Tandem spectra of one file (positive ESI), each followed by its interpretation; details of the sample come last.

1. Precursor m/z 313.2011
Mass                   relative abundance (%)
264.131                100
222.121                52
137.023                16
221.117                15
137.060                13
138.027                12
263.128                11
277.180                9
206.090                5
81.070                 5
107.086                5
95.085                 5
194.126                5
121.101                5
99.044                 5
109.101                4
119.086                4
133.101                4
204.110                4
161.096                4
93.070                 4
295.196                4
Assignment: Ion C17H29O5+, likely [M+H]+ of C17H28O5; structure open. Much of the strong signal is not assigned to this ion. Eluted at 537 s.

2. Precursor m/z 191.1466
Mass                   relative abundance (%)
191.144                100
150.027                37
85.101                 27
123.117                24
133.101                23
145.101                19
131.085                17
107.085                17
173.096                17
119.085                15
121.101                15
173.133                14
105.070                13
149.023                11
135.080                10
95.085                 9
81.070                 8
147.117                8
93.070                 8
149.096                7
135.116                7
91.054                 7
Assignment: Fragments with one fitting formula: 85.101 C6H13+. Eluted at 537 s.

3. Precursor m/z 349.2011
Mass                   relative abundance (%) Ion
349.201                100                    precursor
332.194                98
145.101                70                     C11H13+
159.117                70                     C12H15+
107.086                60                     C8H11+
95.086                 53                     C7H11+
331.191                52                     C20H27O4+ (loss of H2O)
187.112                51                     C13H15O+
105.070                51                     C8H9+
109.101                49                     C8H13+
81.070                 48                     C6H9+
119.085                48                     C9H11+
133.101                47                     C10H13+
93.070                 45                     C7H9+
109.065                42                     C7H9O+
123.080                38                     C8H11O+
95.049                 37                     C6H7O+
121.101                36                     C9H13+
131.085                35                     C10H11+
149.096                35                     C10H13O+
151.075                33                     C9H11O2+
171.117                33                     C13H15+
Assignment: Ion C20H29O5+, likely [M+H]+ of C20H28O5; structure open. Eluted at 539 s.

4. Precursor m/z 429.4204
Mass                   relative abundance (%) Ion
276.269                100                    C19H34N+
429.420                56                     precursor
208.206                38                     C14H26N+
137.132                26                     C10H17+
81.070                 24                     C6H9+
95.086                 23                     C7H11+
109.101                19                     C8H13+
149.132                18                     C11H17+
138.128                15                     C9H16N+
140.143                14                     C9H18N+
135.117                12                     C10H15+
123.117                10                     C9H15+
107.086                8                      C8H11+
84.081                 8                      C5H10N+
121.101                7                      C9H13+
93.070                 6                      C7H9+
154.159                6                      C10H20N+
79.054                 3
205.195                3
Assignment: Tentatively CC(C)=CCNCCCCN(CC=C(C)C)CC1C(C)=CCC2C(C)(C)CCCC12C or a related isomer (C29H52N2, [M+H]+). Eluted at 540 s.
Structure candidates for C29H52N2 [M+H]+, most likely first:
CC(C)=CCNCCCCN(CC=C(C)C)CC1C(C)=CCC2C(C)(C)CCCC12C, p=0.19
CC(C)=CCCC(C)=CCCC(C)=CCNCCCCNCC=C(C)CCC=C(C)C (in silico), p=0.10
not listed, p=0.71

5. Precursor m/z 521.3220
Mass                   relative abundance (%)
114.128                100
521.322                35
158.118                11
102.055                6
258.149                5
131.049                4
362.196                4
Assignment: Ranked ion formulas (unconfirmed): C28H45N2O7+ (100% of fragment height). Assuming C28H45N2O7+: main product ions: 258.149 C16H20NO2+, 158.118 C8H16NO2+, 114.128 C7H16N+, 102.055 C4H8NO2+. Eluted at 540 s.

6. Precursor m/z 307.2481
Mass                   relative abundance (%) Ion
247.133                100
229.122                87
115.112                43                     C7H15O+
173.153                33                     C10H21O2+
289.179                27
117.091                27                     C6H13O2+
149.060                25
187.112                25
159.117                23                     C12H15+
107.086                23                     C8H11+
119.086                20                     C9H11+
109.101                20                     C8H13+
81.070                 20                     C6H9+
95.086                 19                     C7H11+
109.065                19                     C7H9O+
135.117                17                     C10H15+
93.070                 16                     C7H9+
173.132                16
121.101                15                     C9H13+
145.101                14                     C11H13+
271.169                14
201.127                14
Assignment: Ion C16H35O5+, likely [M+H]+ of C16H34O5; structure open. Eluted at 543 s.
Structure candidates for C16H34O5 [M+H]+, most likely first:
CCCCOCC(C)OCC(C)OCC(C)OCC(C)O, p=0.09
2-[2-[2-(2-butoxypropoxy)propoxy]propoxy]propan-1-ol, CCCCOC(C)COC(C)COC(C)COC(C)CO, p=0.04
not listed, p=0.87

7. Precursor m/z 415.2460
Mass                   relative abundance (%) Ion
243.099                100                    C8H20O6P+
199.073                94                     C6H16O5P+
143.010                92                     C2H8O5P+
297.146                51                     C12H26O6P+
98.984                 50                     H4O4P+
101.096                45                     C6H13O+
83.086                 35                     C6H11+
415.249                34                     precursor
299.162                29                     C12H28O6P+
81.070                 22                     C6H9+
125.000                22                     C2H6O4P+
397.241                20
197.057                18                     C6H14O5P+
343.187                17                     C14H32O7P+ (loss of C4H8O)
315.157                17                     C12H28O7P+
235.132                16
109.101                15                     C8H13+
109.065                13                     C7H9O+
119.086                13                     C9H11+
105.070                13                     C8H9+
107.086                13                     C8H11+
133.101                12                     C10H13+
Assignment: [M+H]+ of C18H39O8P; best candidate, uncertain: bis(2-butoxyethyl) 2-(3-hydroxybutoxy)ethyl phosphate, CCCCOCCOP(=O)(OCCOCCCC)OCCOCCC(C)O. Likely class: Organic phosphoric acids and derivatives. Eluted at 545 s.
Structure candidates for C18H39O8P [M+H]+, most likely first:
bis(2-butoxyethyl) 2-(3-hydroxybutoxy)ethyl phosphate, CCCCOCCOP(=O)(OCCOCCCC)OCCOCCC(C)O, p=0.56
bis(2-butoxyethyl) 2-(4-hydroxybutoxy)ethyl phosphate, CCCCOCCOP(=O)(OCCOCCCC)OCCOCCCCO, p=0.10
bis(2-butoxyethyl) 2-(1-hydroxybutoxy)ethyl phosphate, CCCCOCCOP(=O)(OCCOCCCC)OCCOC(O)CCC, p=0.05
bis(2-butoxyethyl) 2-(2-hydroxybutoxy)ethyl phosphate, CCCCOCCOP(=O)(OCCOCCCC)OCCOCC(O)CC (in silico), p=0.04
not listed, p=0.25

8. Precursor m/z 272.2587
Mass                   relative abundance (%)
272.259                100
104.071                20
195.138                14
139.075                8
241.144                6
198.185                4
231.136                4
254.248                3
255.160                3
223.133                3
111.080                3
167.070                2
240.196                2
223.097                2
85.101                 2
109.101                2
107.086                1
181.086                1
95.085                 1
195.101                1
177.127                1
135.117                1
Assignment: Ion C16H34NO2+, likely [M+H]+ of C16H33NO2; structure open. Eluted at 546 s.

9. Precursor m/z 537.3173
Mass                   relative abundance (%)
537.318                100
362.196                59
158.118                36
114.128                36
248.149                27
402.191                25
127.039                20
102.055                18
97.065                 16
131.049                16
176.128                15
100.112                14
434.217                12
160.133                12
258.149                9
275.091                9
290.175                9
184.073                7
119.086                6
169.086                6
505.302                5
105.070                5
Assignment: Ranked ion formulas (unconfirmed): C28H45N2O8+ (94% of fragment height). Assuming C28H45N2O8+: fragments: 434.217 C23H32NO7+, 362.196 C20H28NO5+, 290.175 C17H24NO3+, 275.091 C15H15O5+, 258.149 C16H20NO2+, 248.149 C11H22NO5+, 176.128 C8H18NO3+, 169.086 C9H13O3+, 160.133 C8H18NO2+, 158.118 C8H16NO2+, 131.049 C9H7O+, 127.039 C6H7O3+, 119.086 C9H11+, 114.128 C7H16N+, 105.070 C8H9+, 102.055 C4H8NO2+, 100.112 C6H14N+, 97.065 C6H9O+. Eluted at 547 s.

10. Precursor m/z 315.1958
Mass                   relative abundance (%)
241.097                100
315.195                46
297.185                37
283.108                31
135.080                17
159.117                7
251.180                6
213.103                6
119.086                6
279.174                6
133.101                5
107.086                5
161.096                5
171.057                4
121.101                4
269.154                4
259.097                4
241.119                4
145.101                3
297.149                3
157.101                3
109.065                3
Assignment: Ion formula C20H27O3+; adduct and structure open. Much of the strong signal is not assigned to this ion. Eluted at 549 s.

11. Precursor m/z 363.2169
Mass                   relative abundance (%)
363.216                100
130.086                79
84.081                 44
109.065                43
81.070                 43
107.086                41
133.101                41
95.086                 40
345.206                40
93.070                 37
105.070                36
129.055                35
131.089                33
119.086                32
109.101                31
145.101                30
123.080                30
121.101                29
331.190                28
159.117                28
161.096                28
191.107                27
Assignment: Precursor loses H2O to 345.206, CH4O to 331.190. Fragments with one fitting formula: 159.117 C12H15+, 145.101 C11H13+, 133.101 C10H13+, 130.086 C6H12NO2+, 129.055 C6H9O3+, 123.080 C8H11O+, 121.101 C9H13+, 119.086 C9H11+, 109.101 C8H13+, 109.065 C7H9O+, 107.086 C8H11+, 105.070 C8H9+, 95.086 C7H11+, 93.070 C7H9+, 84.081 C5H10N+, 81.070 C6H9+. Often a marker: 84.081 (lysine or pipecolate immonium); isomers are possible. Eluted at 552 s.

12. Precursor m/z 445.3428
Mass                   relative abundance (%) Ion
131.118                100                    C6H15N2O+
114.091                93                     C6H12NO+
401.353                71                     C26H45N2O+ (loss of CO2)
199.180                58                     C11H23N2O+
133.101                55                     C10H13+
95.086                 42                     C7H11+
445.344                41                     precursor
109.101                40                     C8H13+
81.070                 33                     C6H9+
147.117                31                     C11H15+
119.086                27                     C9H11+
107.086                26                     C8H11+
105.070                26                     C8H9+
121.101                19                     C9H13+
276.269                18                     C19H34N+
93.070                 15                     C7H9+
123.117                14                     C9H15+
203.180                13                     C15H23+
161.133                12                     C12H17+
376.345                11                     C24H44N2O+•
135.117                9                      C10H15+
243.170                8                      C12H23N2O3+
Assignment: Ion C27H45N2O3+, likely [M+H]+ of C27H44N2O3; structure open. Eluted at 554 s.

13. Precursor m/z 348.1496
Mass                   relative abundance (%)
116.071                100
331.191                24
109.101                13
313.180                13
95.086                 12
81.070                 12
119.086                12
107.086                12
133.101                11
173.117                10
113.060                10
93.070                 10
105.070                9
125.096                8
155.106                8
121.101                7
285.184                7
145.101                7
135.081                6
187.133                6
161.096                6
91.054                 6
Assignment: Fragments with one fitting formula: 173.117 C9H17O3+, 145.101 C11H13+, 135.081 C9H11O+, 133.101 C10H13+, 125.096 C8H13O+, 121.101 C9H13+, 119.086 C9H11+, 116.071 C5H10NO2+, 113.060 C6H9O2+, 109.101 C8H13+, 107.086 C8H11+, 105.070 C8H9+, 95.086 C7H11+, 93.070 C7H9+, 91.054 C7H7+, 81.070 C6H9+. Ranked ion formulas (unconfirmed): C11H26NO11+ (84% of fragment height). Eluted at 554 s.

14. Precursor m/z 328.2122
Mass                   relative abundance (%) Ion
181.050                100
199.060                99                     C9H11O5+
209.117                90                     C12H17O3+
155.107                88                     C9H15O2+
111.080                83                     C7H11O+
237.112                76
139.039                73                     C7H7O3+
190.050                47
300.123                44
293.175                40                     C17H25O4+ (loss of H2O + NH3)
279.159                38                     C16H23O4+ (loss of CH7NO)
95.086                 33                     C7H11+
191.107                32
311.186                31                     C17H27O5+ (loss of NH3)
261.149                29                     C16H21O3+ (loss of CH9NO2)
279.123                27
107.086                26                     C8H11+
293.211                25
130.086                23
81.070                 22                     C6H9+
113.096                22                     C7H13O+
149.096                21                     C10H13O+
Assignment: Ion formula C17H30NO5+; adduct and structure open. Eluted at 555 s.

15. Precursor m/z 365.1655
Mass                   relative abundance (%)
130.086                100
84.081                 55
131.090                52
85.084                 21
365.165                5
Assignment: Fragments with one fitting formula: 130.086 C6H12NO2+, 84.081 C5H10N+. Often a marker: 84.081 (lysine or pipecolate immonium); isomers are possible. Eluted at 556 s.

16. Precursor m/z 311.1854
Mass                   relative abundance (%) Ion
209.117                100                    C12H17O3+
237.112                84                     C13H17O4+ (loss of C4H10O)
255.123                17                     C13H19O5+ (loss of C4H8)
153.055                9                      C8H9O3+
293.175                7                      C17H25O4+ (loss of H2O)
311.185                6                      precursor
191.106                5                      C12H15O2+
181.049                4                      C9H9O4+
111.044                4                      C6H7O2+
Assignment: Best ion formula, uncertain: C17H27O5+. Eluted at 557 s.

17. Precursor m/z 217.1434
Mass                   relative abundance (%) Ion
125.096                100                    C8H13O+ (loss of C3H8O3)
97.101                 74                     C7H13+
203.128                57                     C10H19O4+ (loss of CH2)
107.086                34                     C8H11+
217.142                28                     precursor
135.080                24                     C9H11O+ (loss of C2H10O3)
153.091                20                     C9H13O2+ (loss of C2H8O2)
83.086                 20                     C6H11+
93.070                 10                     C7H9+
157.122                9                      C9H17O2+ (loss of C2H4O2)
79.054                 8                      C6H7+
157.101                8
81.070                 7                      C6H9+
171.117                7
175.112                6
119.085                4                      C9H11+ (loss of C2H10O4)
133.101                4                      C10H13+ (loss of CH8O4)
105.070                4                      C8H9+
143.086                4
171.102                4                      C9H15O3+ (loss of C2H6O)
161.096                4
109.101                4
Assignment: [M+H]+ of C11H20O4, probably Dimethyl azelate, COC(=O)CCCCCCCC(=O)OC. Likely class: Fatty Acyls. Eluted at 558 s.
Structure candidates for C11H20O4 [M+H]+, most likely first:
Dimethyl azelate, COC(=O)CCCCCCCC(=O)OC, p=0.70
10-Methoxy-10-oxodecanoic acid, COC(=O)CCCCCCCCC(=O)O, p=0.04
not listed, p=0.26

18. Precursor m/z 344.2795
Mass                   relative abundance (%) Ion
99.044                 100                    C5H7O2+
344.280                36                     precursor
146.081                22                     C6H12NO3+
253.107                18
271.118                11
280.300                8
285.206                6                      C16H29O4+ (loss of C3H9N)
84.081                 5                      C5H10N+
326.305                4
85.028                 4                      C4H5O2+
95.086                 4
Assignment: Best ion formula, uncertain: C19H38NO4+. Eluted at 558 s.

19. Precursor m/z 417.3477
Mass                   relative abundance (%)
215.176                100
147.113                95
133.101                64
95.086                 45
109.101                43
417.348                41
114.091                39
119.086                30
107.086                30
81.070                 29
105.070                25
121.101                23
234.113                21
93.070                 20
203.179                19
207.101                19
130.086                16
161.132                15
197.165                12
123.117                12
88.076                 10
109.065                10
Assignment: Ranked ion formulas (unconfirmed): C26H45N2O2+ (92% of fragment height). If right, neutral C26H44N2O2, [M+H]+. Assuming C26H45N2O2+: peaks explained: 215.176 C11H23N2O2+, 203.179 C15H23+, 197.165 C11H21N2O+, 161.132 C12H17+, 147.113 C6H15N2O2+, 133.101 C10H13+, 130.086 C6H12NO2+, 123.117 C9H15+, 121.101 C9H13+, 119.086 C9H11+, 114.091 C6H12NO+, 109.101 C8H13+, 109.065 C7H9O+, 107.086 C8H11+, 105.070 C8H9+, 95.086 C7H11+, 93.070 C7H9+, 88.076 C4H10NO+, 81.070 C6H9+. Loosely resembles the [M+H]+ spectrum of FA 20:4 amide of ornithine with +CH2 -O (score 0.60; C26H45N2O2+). Eluted at 561 s.

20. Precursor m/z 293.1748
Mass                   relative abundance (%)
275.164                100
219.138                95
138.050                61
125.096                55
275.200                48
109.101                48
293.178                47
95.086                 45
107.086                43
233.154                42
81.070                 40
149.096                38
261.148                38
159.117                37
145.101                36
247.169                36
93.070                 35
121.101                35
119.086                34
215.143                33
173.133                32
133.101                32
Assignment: Precursor loses H2O to 275.164, CH4O to 261.148, CH2O2 to 247.169, C2H4O2 to 233.154. Fragments with one fitting formula: 173.133 C13H17+, 159.117 C12H15+, 149.096 C10H13O+, 145.101 C11H13+, 133.101 C10H13+, 125.096 C8H13O+, 121.101 C9H13+, 119.086 C9H11+, 109.101 C8H13+, 107.086 C8H11+, 95.086 C7H11+, 93.070 C7H9+, 81.070 C6H9+. Eluted at 562 s.

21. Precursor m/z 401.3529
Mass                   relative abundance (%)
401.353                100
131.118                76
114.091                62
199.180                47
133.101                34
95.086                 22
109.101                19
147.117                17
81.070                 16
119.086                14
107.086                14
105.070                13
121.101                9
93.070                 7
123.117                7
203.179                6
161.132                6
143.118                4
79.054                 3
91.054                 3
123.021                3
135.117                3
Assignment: Ranked ion formulas (unconfirmed): C26H45N2O+ (98% of fragment height). If right, neutral C26H44N2O, [M+H]+. Assuming C26H45N2O+: assigned ions: 203.179 C15H23+, 199.180 C11H23N2O+, 161.132 C12H17+, 147.117 C11H15+, 143.118 C7H15N2O+, 135.117 C10H15+, 133.101 C10H13+, 131.118 C6H15N2O+, 123.117 C9H15+, 121.101 C9H13+, 119.086 C9H11+, 114.091 C6H12NO+, 109.101 C8H13+, 107.086 C8H11+, 105.070 C8H9+, 95.086 C7H11+, 93.070 C7H9+, 91.054 C7H7+, 81.070 C6H9+, 79.054 C6H7+. Eluted at 562 s.

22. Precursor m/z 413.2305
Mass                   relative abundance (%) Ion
243.099                100                    C8H20O6P+
413.230                62                     precursor
107.085                47                     C8H11+
143.010                44                     C2H8O5P+
95.085                 40                     C7H11+
109.101                36                     C8H13+
98.984                 35                     H4O4P+
343.188                34                     C14H32O7P+ (loss of C4H6O)
119.086                32                     C9H11+
109.065                32                     C7H9O+
93.070                 31                     C7H9+
81.070                 31                     C6H9+
105.070                30                     C8H9+
95.049                 30                     C6H7O+
133.101                30                     C10H13+
121.101                28                     C9H13+
199.073                28                     C6H16O5P+
83.086                 27                     C6H11+
101.096                25                     C6H13O+
135.080                24                     C9H11O+
310.274                23
151.075                23                     C9H11O2+
Assignment: Ion C18H38O8P+, likely [M+H]+ of C18H37O8P; structure open. Likely class: Organic phosphoric acids and derivatives. This scan alone may not settle the call. Eluted at 566 s.
Structure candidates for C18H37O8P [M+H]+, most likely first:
bis(2-butoxyethyl) 2-(4-oxobutoxy)ethyl phosphate, CCCCOCCOP(=O)(OCCOCCCC)OCCOCCCC=O, p=0.06
CCCCOCCOP(=O)(OCCOCCCC)OCCOCCC(C)=O (in silico), p=0.05
not listed, p=0.89

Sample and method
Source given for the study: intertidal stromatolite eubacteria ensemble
Acquired on: Q Exactive
Study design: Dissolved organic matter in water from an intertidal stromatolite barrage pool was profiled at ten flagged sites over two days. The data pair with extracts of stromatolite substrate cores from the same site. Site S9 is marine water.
Setting: marine water
Site: S9
Material: pool water (dissolved organic matter)
Method: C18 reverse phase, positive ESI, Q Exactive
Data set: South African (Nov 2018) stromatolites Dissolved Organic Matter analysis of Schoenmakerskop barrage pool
